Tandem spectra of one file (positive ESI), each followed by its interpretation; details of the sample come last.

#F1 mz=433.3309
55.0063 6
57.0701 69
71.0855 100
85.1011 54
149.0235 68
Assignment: Likely formula C27H44O4 ([M+H]+, ion C27H45O4+). RT = 1.9 min.
Chance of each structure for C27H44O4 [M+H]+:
CC(C)CCCCCCCOC(=O)c1ccccc1C(=O)OCCCCCCC(C)C: 0.14
2-O-decyl 1-O-nonyl benzene-1,2-dicarboxylate, CCCCCCCCCCOC(=O)c1ccccc1C(=O)OCCCCCCCCC: 0.09
something else: 0.77
Assigned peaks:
57.0701: C4H9+
71.0855: C5H11+
85.1011: C6H13+
149.0235: C8H5O3+

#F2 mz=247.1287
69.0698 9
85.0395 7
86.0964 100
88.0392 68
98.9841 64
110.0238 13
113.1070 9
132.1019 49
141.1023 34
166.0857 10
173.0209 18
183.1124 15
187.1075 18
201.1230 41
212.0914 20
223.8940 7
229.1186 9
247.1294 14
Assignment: [M+H]+ of C10H18N2O5; a weak lead is aspartylleucine, CC(C)CC(NC(=O)C(N)CC(=O)O)C(=O)O or something close to it. RT = 2.3 min.
Chance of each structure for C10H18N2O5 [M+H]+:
aspartylleucine, CC(C)CC(NC(=O)C(N)CC(=O)O)C(=O)O: 0.60
Asp-Ile, CCC(C)C(NC(=O)C(N)CC(=O)O)C(=O)O: 0.10
something else: 0.30
Assigned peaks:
69.0698: C5H9+
85.0395: C3H5N2O+
86.0964: C5H12N+
88.0392: C3H6NO2+
110.0238: C5H4NO2+
113.1070: C6H13N2+
132.1019: C6H14NO2+
141.1023: C7H13N2O+
166.0857: C9H12NO2+ loss of CH7NO3
183.1124: C9H15N2O2+ loss of CH2O2 + H2O
187.1075: C8H15N2O3+ loss of C2H4O2
201.1230: C9H17N2O3+ loss of CH2O2
212.0914: C10H14NO4+ loss of H2O + NH3
229.1186: C10H17N2O4+ loss of H2O
247.1294: C10H19N2O5+ (precursor)

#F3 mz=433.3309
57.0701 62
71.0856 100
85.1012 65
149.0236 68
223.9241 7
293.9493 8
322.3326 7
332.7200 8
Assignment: Likely formula C27H44O4 ([M+H]+, ion C27H45O4+). Class: Benzene and substituted derivatives. RT = 2.6 min.
Chance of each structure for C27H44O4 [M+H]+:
CC(C)CCCCCCCOC(=O)c1ccccc1C(=O)OCCCCCCC(C)C: 0.14
2-O-decyl 1-O-nonyl benzene-1,2-dicarboxylate, CCCCCCCCCCOC(=O)c1ccccc1C(=O)OCCCCCCCCC: 0.09
something else: 0.77
Assigned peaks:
57.0701: C4H9+
71.0856: C5H11+
85.1012: C6H13+
149.0236: C8H5O3+

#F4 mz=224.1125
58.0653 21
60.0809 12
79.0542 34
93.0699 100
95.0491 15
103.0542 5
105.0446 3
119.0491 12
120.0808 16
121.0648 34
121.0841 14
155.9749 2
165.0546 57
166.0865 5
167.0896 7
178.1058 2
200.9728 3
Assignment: Low-mass fragments fit 60.0809 C3H10N+, 58.0653 C3H8N+. RT = 2.9 min

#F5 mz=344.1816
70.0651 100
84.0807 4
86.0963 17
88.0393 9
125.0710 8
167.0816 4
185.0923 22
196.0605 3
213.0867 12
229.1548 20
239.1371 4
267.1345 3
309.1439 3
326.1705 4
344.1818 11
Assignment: [M+H]+ of C15H25N3O6; a weak lead is Asp-Pro-Ile, CCC(C)C(NC(=O)C1CCCN1C(=O)C(N)CC(=O)O)C(=O)O or something close to it. Class: Carboxylic acids and derivatives. RT = 3.3 min.
Chance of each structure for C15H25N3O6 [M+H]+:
Asp-Pro-Ile, CCC(C)C(NC(=O)C1CCCN1C(=O)C(N)CC(=O)O)C(=O)O: 0.24
Asp-Pro-Leu, CC(C)CC(NC(=O)C1CCCN1C(=O)C(N)CC(=O)O)C(=O)O: 0.16
something else: 0.60
Assigned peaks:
70.0651: C4H8N+
86.0963: C5H12N+
88.0393: C3H6NO2+
125.0710: C6H9N2O+
185.0923: C8H13N2O3+
213.0867: C9H13N2O4+
229.1548: C11H21N2O3+
326.1705: C15H24N3O5+ loss of H2O
344.1818: C15H26N3O6+ (precursor)

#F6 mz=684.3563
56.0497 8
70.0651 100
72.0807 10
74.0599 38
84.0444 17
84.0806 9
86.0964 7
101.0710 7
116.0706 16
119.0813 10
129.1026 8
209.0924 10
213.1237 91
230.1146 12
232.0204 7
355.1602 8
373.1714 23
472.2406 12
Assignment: Likely formula C30H49N7O11 ([M+H]+, ion C30H50N7O11+). RT = 3.7 min.
Chance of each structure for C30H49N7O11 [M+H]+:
CC(=O)NC(C(=O)NC(C(=O)NC(CCC(N)=O)C(=O)NC(C(=O)N1CCCC1C(=O)N1CCCC1C(=O)O)C(C)C)C(C)O)C(C)O (in silico): 0.20
something else: 0.80
Assigned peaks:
56.0497: C3H6N+
70.0651: C4H8N+
72.0807: C4H10N+
74.0599: C3H8NO+
84.0444: C4H6NO+
84.0806: C5H10N+
86.0964: C5H12N+
101.0710: C4H9N2O+
116.0706: C5H10NO2+
119.0813: C4H11N2O2+
129.1026: C6H13N2O+
209.0924: C10H13N2O3+
213.1237: C10H17N2O3+
230.1146: C10H12N7+
472.2406: C20H34N5O8+

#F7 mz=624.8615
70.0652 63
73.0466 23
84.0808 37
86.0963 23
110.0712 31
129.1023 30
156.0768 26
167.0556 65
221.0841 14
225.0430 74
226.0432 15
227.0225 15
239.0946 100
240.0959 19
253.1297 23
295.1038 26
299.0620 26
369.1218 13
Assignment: Low-mass fragments fit 156.0768 C6H10N3O2+, 129.1023 C6H13N2O+, 110.0712 C5H8N3+, 86.0963 C5H12N+, 84.0808 C5H10N+, 70.0652 C4H8N+. Often a marker: 110.0712 (histidine immonium), 86.0963 (leucine or isoleucine immonium), 84.0808 (lysine or pipecolate immonium); isomers are possible. RT = 3.9 min

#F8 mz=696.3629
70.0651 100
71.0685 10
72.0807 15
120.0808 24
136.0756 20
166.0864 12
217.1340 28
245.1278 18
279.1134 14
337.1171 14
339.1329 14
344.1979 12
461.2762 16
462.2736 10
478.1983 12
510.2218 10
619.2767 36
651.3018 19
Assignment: Low-mass fragments fit 166.0864 C9H12NO2+, 136.0756 C8H10NO+, 120.0808 C8H10N+, 72.0807 C4H10N+, 70.0651 C4H8N+. Often a marker: 136.0756 (tyrosine immonium), 120.0808 (phenylalanine immonium), 70.0651 (proline immonium); isomers are possible. RT = 4.6 min

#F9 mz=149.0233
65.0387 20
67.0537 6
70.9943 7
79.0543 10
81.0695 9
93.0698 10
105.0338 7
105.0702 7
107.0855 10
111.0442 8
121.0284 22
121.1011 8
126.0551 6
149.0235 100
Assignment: The ion is C8H5O3+. RT = 5.9 min

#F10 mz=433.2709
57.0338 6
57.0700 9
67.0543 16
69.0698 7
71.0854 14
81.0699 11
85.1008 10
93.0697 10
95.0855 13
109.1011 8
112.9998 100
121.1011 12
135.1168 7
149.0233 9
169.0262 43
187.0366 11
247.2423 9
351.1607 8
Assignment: Likely formula C22H41O6P ([M+H]+, ion C22H42O6P+). RT = 7.7 min.
Chance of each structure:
CCCCCCCCC=CCCCCCCCC(=O)OCC1COP(=O)(OC)O1 as [M+H]+: 0.26
CCCCCC=CCC=CCCCCCCC=COCC(O)COP(=O)(O)OC as [M+H]+ (in silico): 0.09
CCCCCCCCC=CCCCCCCCC(=O)OCC(O)COP(=O)(O)OC as [M+H-H2O]+: 0.03
something else: 0.62
Assigned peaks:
57.0338: C3H5O+
57.0700: C4H9+
67.0543: C5H7+
69.0698: C5H9+
71.0854: C5H11+
81.0699: C6H9+
85.1008: C6H13+
93.0697: C7H9+
95.0855: C7H11+
109.1011: C8H13+
112.9998: CH6O4P+
121.1011: C9H13+
135.1168: C10H15+
149.0233: C8H5O3+
169.0262: C4H10O5P+
187.0366: C4H12O6P+
247.2423: C18H31+

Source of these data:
Sample origin: Mus musculus
Mass spectrometer: Q Exactive
Sample: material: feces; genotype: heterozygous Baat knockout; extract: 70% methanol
Project: BAAT knockout mouse metabolome
Keywords: Mouse, bile acid, BAAT
